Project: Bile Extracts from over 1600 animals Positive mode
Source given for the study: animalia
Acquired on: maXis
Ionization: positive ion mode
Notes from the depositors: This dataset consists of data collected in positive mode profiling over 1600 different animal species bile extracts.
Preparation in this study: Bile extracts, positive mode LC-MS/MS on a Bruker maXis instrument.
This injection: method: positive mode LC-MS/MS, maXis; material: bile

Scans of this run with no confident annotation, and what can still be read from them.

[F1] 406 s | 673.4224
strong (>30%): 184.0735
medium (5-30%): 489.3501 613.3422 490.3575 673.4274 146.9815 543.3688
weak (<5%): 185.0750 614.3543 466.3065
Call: Ion formula C33H64NNaO9P+; adduct and structure open. The selected precursor is its M+1 isotope peak. Estimated probability 0.90.

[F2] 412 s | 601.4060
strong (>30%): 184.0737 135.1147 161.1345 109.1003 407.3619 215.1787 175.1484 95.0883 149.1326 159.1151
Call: Low-mass fragments fit 149.1326 C11H17+. Formula: undetermined. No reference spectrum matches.

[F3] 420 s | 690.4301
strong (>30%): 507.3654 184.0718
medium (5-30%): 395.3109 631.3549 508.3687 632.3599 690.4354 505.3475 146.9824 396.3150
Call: Tentative composition C35H65NO10P+. Estimated probability 0.63.
Annotated peaks: 146.9824 C4H4O4P+ | 505.3475 C30H49O6+ (C5H16NO4P lost) | 507.3654 C30H51O6+ (C5H14NO4P lost) | 631.3549 C32H56O10P+ (C3H9N lost) | 632.3599 C31H55NO10P+ (C4H10 lost) | 690.4354 C35H65NO10P+ (precursor)

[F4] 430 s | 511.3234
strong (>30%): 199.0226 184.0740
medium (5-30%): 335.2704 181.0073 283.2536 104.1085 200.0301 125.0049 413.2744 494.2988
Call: Tentative composition C24H49NO8P+. The selected precursor is its M+1 isotope peak.

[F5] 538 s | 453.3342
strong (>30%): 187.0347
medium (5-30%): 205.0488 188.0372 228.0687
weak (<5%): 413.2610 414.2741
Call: Formula candidates: C23H50O6P+ (score 0.11, explains 83%). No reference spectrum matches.

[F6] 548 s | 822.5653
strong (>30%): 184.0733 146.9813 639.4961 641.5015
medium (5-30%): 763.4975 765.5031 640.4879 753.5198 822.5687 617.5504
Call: C46H81NO9P+; most likely C46H80NO9P as [M+H]+. No structure assigned. Estimated probability 0.76.
Annotated peaks: 617.5504 C40H73O4+ | 765.5031 C43H74O9P+ (C3H7N lost) | 822.5687 C46H81NO9P+ (precursor)

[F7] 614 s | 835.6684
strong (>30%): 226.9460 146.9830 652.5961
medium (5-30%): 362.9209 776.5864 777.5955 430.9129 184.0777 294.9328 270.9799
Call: Ion formula C47H93N2NaO6P+; adduct and structure open.

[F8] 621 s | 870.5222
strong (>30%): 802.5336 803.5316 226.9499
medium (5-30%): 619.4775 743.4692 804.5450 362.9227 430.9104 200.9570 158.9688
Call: Tentative composition C47H78NNaO10P+. Another ion of the same compound would help confirm this.

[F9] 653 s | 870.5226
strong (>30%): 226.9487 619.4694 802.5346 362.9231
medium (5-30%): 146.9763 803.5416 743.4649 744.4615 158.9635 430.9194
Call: Tentative composition C47H78NNaO10P+. Another ion of the same compound would help confirm this. Estimated probability 0.61.

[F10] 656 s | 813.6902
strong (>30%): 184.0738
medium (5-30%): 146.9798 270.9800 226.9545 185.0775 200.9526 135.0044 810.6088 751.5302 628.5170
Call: Likely the lipid SM 42:2;O2 (C47H93N2O6P, [M+H]+). Another ion of the same compound would help confirm this. Estimated probability 0.71.

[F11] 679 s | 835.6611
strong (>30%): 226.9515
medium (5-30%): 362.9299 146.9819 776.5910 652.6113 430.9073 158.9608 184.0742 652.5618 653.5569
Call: Ion formula C47H93N2NaO6P+; adduct and structure open. Some main peaks are unassigned, so the spectrum may be mixed.

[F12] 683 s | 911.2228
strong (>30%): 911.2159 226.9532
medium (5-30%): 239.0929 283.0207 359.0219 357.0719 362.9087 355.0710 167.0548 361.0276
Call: Likely siloxane background ion. A better scan would help confirm this. Estimated probability 0.93.
